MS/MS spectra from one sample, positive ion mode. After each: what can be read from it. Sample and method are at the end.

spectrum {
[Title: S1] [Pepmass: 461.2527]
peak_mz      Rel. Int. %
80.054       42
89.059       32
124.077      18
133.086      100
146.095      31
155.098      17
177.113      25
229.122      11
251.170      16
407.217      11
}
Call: Best ion formula, uncertain: C26H37O7+. Another ion of the same compound would help confirm this. (p = 0.76). Observed at 3.7 min.
Peak formulas, by exact mass: 229.122 = C15H17O2+

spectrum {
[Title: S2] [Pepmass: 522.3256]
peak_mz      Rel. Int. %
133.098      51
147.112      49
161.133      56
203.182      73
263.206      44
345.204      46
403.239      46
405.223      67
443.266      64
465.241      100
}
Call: Low-mass fragments fit 147.112 C6H15N2O2+. Observed at 5.7 min.

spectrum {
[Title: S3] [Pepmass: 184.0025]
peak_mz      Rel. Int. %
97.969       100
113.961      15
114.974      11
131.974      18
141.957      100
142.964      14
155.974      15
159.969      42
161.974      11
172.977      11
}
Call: Likely inorganic or metal-containing ion. (p = 0.80). Observed at 1.4 min.

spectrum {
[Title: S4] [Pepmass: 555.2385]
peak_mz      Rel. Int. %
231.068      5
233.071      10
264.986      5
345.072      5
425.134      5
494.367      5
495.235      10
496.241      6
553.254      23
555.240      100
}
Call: Not annotated. Observed at 2.8 min.

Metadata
Species: Homo sapiens
Acquired on: maXis
Study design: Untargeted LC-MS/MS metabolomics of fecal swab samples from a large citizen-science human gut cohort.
Material: feces
Extract: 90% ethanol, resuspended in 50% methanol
Clinical group: unhealthy (not otherwise specified)
Title: AmericanGut3K dataset
